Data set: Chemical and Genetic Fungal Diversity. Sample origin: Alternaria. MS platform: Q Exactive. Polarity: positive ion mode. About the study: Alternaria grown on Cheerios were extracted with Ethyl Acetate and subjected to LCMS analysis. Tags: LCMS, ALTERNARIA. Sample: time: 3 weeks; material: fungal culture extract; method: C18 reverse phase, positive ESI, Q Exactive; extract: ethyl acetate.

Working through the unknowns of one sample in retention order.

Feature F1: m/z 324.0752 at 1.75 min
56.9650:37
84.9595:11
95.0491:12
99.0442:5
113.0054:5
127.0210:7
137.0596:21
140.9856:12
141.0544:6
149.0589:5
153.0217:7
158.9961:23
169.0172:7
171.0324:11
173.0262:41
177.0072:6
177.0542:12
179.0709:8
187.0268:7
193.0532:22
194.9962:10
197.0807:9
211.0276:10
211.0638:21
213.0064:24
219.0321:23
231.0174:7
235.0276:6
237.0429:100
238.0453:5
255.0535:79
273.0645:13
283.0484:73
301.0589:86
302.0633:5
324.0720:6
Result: Reads as metal adduct ion.

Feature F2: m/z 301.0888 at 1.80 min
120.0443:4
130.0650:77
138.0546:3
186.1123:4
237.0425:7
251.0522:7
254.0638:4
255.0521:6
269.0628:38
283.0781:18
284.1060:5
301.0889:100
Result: Reads as metal adduct ion.

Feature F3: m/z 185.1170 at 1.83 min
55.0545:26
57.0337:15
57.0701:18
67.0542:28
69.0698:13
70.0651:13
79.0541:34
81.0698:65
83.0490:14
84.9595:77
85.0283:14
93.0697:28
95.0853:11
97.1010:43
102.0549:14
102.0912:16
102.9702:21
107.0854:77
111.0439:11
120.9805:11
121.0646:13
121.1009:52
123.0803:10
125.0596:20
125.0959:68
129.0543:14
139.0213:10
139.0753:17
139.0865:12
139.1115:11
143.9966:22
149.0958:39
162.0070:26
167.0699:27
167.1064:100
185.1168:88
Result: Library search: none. Formula: undetermined. Neutral losses: H2O to 167.1064, 2 H2O to 149.0958, C2H4O2 to 125.0959, CH2O2 + H2O to 121.1009. Low-mass fragments fit 139.1115 C9H15O+, 139.0865 C7H11N2O+, 139.0753 C8H11O2+, 129.0543 C6H9O3+, 125.0959 C8H13O+, 125.0596 C7H9O2+, 123.0803 C8H11O+, 121.1009 C9H13+, 111.0439 C6H7O2+, 107.0854 C8H11+, 97.1010 C7H13+, 95.0853 C7H11+, 93.0697 C7H9+, 85.0283 C4H5O2+, 83.0490 C5H7O+, 81.0698 C6H9+, 79.0541 C6H7+, 69.0698 C5H9+, 67.0542 C5H7+, 57.0701 C4H9+, 57.0337 C3H5O+, 55.0545 C4H7+.

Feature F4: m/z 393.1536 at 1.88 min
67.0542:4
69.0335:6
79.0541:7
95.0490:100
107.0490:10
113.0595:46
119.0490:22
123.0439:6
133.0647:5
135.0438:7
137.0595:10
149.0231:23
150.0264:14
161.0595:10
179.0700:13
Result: Best ion formula, uncertain: C20H25O8+.
Peak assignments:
  179.0700 C10H11O3+
  161.0595 C10H9O2+
  149.0231 C8H5O3+
  137.0595 C8H9O2+
  135.0438 C8H7O2+
  133.0647 C9H9O+
  123.0439 C7H7O2+
  119.0490 C8H7O+
  113.0595 C6H9O2+
  107.0490 C7H7O+
  95.0490 C6H7O+
  79.0541 C6H7+
  69.0335 C4H5O+
  67.0542 C5H7+
Candidates, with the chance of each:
  Vermiculine, CC(=O)CC1CCC(=O)C=CC(=O)OC(CC(C)=O)CCC(=O)C=CC(=O)O1 as [M+H]+, p=19%
  Diplopyrone, CC(O)C1C=CC2OC(=O)C=CC2O1 as [2M+H]+, p=10%
  Diplobifuranylone D, CC(O)C1C=CC(C2C=CC(=O)O2)O1 as [2M+H]+, p=3%
  other, p=68%

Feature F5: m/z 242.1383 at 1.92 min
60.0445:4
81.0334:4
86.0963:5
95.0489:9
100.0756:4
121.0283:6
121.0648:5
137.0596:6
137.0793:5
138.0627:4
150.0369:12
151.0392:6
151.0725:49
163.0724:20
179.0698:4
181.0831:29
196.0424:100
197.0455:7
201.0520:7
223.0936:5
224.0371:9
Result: Composition C12H20NO4+; not identified further. This scan alone may not settle the call. Some main peaks are unassigned, so the spectrum may be mixed.

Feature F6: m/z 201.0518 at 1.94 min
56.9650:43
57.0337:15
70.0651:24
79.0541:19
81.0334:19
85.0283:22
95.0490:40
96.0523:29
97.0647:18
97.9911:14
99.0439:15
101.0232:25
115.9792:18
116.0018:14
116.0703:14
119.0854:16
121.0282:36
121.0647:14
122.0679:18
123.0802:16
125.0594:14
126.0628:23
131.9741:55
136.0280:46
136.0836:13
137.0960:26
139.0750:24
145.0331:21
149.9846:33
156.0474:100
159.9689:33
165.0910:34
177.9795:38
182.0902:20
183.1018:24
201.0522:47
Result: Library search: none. Formula: undetermined. Low-mass fragments fit 125.0594 C7H9O2+, 121.0647 C8H9O+, 101.0232 C4H5O3+, 99.0439 C5H7O2+, 97.0647 C6H9O+, 95.0490 C6H7O+, 85.0283 C4H5O2+, 81.0334 C5H5O+, 79.0541 C6H7+, 70.0651 C4H8N+, 57.0337 C3H5O+.

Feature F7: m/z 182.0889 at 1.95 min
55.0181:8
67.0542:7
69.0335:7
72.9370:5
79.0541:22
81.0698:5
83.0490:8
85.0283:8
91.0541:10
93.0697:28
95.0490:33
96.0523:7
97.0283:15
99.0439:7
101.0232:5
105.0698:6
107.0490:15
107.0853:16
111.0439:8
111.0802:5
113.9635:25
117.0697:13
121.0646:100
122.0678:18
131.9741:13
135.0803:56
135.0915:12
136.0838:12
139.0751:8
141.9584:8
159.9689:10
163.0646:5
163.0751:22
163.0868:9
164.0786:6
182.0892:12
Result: Composition C10H13O3+; not identified further. The selected precursor is its M+1 isotope peak.

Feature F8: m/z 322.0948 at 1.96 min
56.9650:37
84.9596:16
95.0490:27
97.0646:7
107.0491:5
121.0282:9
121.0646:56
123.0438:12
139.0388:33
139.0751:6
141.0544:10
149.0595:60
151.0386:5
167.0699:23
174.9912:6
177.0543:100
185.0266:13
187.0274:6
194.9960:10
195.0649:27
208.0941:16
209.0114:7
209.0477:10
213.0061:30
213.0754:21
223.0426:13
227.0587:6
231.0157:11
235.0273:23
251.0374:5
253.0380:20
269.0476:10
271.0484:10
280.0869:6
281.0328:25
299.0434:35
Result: C12H20NO7S+; most likely C12H16O7S as [M+NH4]+. No structure assigned.
Peak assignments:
  269.0476 C12H13O5S+ (loss of 2 H2O + NH3)
  253.0380 C8H13O7S+ (loss of C4H7N)
  251.0374 C12H11O4S+ (loss of H9NO3)
  235.0273 C8H11O6S+ (loss of C4H9NO)
  227.0587 C7H15O6S+ (loss of C5H5NO)
  223.0426 C11H11O3S+ (loss of CH9NO4)
  213.0754 C10H13O5+ (loss of C2H7NO2S)
  213.0061 C5H9O7S+ (loss of C7H11N)
  209.0477 C7H13O5S+ (loss of C5H7NO2)
  209.0114 C6H9O6S+ (loss of C6H11NO)
  195.0649 C10H11O4+ (loss of C2H9NO3S)
  194.9960 C5H7O6S+ (loss of C7H13NO)
  187.0274 C4H11O6S+ (loss of C8H9NO)
  185.0266 C8H9O3S+ (loss of C4H11NO4)
  177.0543 C10H9O3+ (loss of C2H11NO4S)
  174.9912 C2H7O7S+ (loss of C10H13N)
  167.0699 C9H11O3+ (loss of C3H9NO4S)
  151.0386 C8H7O3+ (loss of C4H13NO4S)
  149.0595 C9H9O2+ (loss of C3H11NO5S)
  141.0544 C7H9O3+ (loss of C5H11NO4S)
  139.0751 C8H11O2+ (loss of C4H9NO5S)
  139.0388 C7H7O3+ (loss of C5H13NO4S)
  123.0438 C7H7O2+ (loss of C5H13NO5S)
  121.0646 C8H9O+
  121.0282 C7H5O2+
  107.0491 C7H7O+
  97.0646 C6H9O+
  95.0490 C6H7O+

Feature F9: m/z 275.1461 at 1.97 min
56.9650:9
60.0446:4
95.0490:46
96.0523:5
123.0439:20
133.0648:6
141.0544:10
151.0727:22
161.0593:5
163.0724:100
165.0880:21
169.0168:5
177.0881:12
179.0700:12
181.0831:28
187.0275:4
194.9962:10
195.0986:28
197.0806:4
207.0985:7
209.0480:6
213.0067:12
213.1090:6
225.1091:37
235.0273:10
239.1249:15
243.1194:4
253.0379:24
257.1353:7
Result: Best ion formula, uncertain: C9H19N6O4+. This ion alone may not settle the call.
Peak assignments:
  257.1353 C9H17N6O3+ (loss of H2O)
  243.1194 C8H15N6O3+ (loss of CH4O)
  239.1249 C9H15N6O2+ (loss of 2 H2O)
  225.1091 C8H13N6O2+ (loss of CH6O2)
  213.1090 C7H13N6O2+ (loss of C2H6O2)
  207.0985 C8H11N6O+ (loss of CH8O3)
  195.0986 C7H11N6O+ (loss of C2H8O3)
  181.0831 C6H9N6O+ (loss of C3H10O3)
  177.0881 C7H9N6+ (loss of C2H10O4)
  165.0880 C6H9N6+ (loss of C3H10O4)
  163.0724 C6H7N6+ (loss of C3H12O4)
  60.0446 C2H6NO+

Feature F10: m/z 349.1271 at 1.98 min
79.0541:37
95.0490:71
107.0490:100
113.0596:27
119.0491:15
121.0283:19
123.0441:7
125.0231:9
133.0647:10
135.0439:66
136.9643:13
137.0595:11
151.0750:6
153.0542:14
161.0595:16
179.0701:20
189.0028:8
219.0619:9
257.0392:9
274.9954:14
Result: Best ion formula, uncertain: C18H21O7+.
Peak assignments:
  189.0028 C6H5O7+ (loss of C12H16)
  179.0701 C10H11O3+ (loss of C8H10O4)
  161.0595 C10H9O2+ (loss of C8H12O5)
  153.0542 C8H9O3+ (loss of C10H12O4)
  151.0750 C9H11O2+ (loss of C9H10O5)
  137.0595 C8H9O2+
  135.0439 C8H7O2+
  133.0647 C9H9O+
  125.0231 C6H5O3+
  123.0441 C7H7O2+
  121.0283 C7H5O2+
  119.0491 C8H7O+
  113.0596 C6H9O2+
  107.0490 C7H7O+
  95.0490 C6H7O+
  79.0541 C6H7+

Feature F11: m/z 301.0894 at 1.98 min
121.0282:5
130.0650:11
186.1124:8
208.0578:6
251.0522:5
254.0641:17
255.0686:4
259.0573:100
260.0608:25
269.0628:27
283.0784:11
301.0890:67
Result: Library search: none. Formula: undetermined. Neutral losses: H2O to 283.0784, CH4O to 269.0628.

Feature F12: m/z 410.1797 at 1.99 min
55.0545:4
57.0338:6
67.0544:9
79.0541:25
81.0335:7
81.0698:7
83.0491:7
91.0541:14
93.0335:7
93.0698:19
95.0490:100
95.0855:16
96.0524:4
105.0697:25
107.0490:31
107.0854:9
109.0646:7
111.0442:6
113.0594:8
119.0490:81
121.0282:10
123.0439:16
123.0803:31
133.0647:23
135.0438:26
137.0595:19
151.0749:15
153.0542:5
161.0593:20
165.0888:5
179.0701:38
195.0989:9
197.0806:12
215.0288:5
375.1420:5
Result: Best ion formula, uncertain: C20H28NO8+.
Peak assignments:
  375.1420 C20H23O7+ (loss of H2O + NH3)
  197.0806 C10H13O4+
  179.0701 C10H11O3+
  161.0593 C10H9O2+
  153.0542 C8H9O3+
  151.0749 C9H11O2+
  137.0595 C8H9O2+
  135.0438 C8H7O2+
  133.0647 C9H9O+
  123.0803 C8H11O+
  123.0439 C7H7O2+
  121.0282 C7H5O2+
  119.0490 C8H7O+
  113.0594 C6H9O2+
  111.0442 C6H7O2+
  109.0646 C7H9O+
  107.0854 C8H11+
  107.0490 C7H7O+
  105.0697 C8H9+
  95.0855 C7H11+
  95.0490 C6H7O+
  93.0698 C7H9+
  93.0335 C6H5O+
  91.0541 C7H7+
  83.0491 C5H7O+
  81.0698 C6H9+
  81.0335 C5H5O+
  79.0541 C6H7+
  67.0544 C5H7+
  57.0338 C3H5O+
  55.0545 C4H7+
Candidates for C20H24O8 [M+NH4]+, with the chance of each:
  Vermiculine, CC(=O)CC1CCC(=O)C=CC(=O)OC(CC(C)=O)CCC(=O)C=CC(=O)O1, p=20%
  Vermiculinic acid, CC(=O)C=CCCC(=O)C=CC(=O)OC(CCC(=O)C=CC(=O)O)CC(C)=O, p=13%
  other, p=67%

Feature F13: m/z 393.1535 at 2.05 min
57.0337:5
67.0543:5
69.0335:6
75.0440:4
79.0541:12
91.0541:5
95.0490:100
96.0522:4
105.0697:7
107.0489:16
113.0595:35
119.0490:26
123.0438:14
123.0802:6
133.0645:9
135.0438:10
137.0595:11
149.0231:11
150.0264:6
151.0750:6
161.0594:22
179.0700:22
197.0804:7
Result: Best ion formula, uncertain: C20H25O8+.
Peak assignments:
  197.0804 C10H13O4+ (loss of C10H12O4)
  179.0700 C10H11O3+
  161.0594 C10H9O2+
  151.0750 C9H11O2+
  149.0231 C8H5O3+
  137.0595 C8H9O2+
  135.0438 C8H7O2+
  133.0645 C9H9O+
  123.0802 C8H11O+
  123.0438 C7H7O2+
  119.0490 C8H7O+
  113.0595 C6H9O2+
  107.0489 C7H7O+
  105.0697 C8H9+
  95.0490 C6H7O+
  91.0541 C7H7+
  79.0541 C6H7+
  75.0440 C3H7O2+
  69.0335 C4H5O+
  67.0543 C5H7+
  57.0337 C3H5O+
Candidates, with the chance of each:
  Vermiculine, CC(=O)CC1CCC(=O)C=CC(=O)OC(CC(C)=O)CCC(=O)C=CC(=O)O1 as [M+H]+, p=19%
  Diplopyrone, CC(O)C1C=CC2OC(=O)C=CC2O1 as [2M+H]+, p=10%
  Diplobifuranylone D, CC(O)C1C=CC(C2C=CC(=O)O2)O1 as [2M+H]+, p=3%
  other, p=68%

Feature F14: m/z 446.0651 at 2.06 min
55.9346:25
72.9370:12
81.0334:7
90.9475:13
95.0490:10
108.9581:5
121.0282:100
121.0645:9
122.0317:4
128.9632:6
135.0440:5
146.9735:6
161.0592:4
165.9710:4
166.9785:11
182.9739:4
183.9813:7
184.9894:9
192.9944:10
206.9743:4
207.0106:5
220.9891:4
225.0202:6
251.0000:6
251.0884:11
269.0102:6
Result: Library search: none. Formula: undetermined. Low-mass fragments fit 121.0645 C8H9O+, 95.0490 C6H7O+, 81.0334 C5H5O+.

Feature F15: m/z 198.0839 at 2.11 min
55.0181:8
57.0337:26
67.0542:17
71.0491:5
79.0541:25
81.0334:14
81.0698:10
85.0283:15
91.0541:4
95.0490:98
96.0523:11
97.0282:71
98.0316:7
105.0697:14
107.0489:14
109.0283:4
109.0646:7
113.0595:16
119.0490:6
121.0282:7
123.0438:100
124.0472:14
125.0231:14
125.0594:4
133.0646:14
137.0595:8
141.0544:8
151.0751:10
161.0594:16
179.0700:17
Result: Composition C10H13O4+; not identified further. The selected precursor is its M+1 isotope peak.
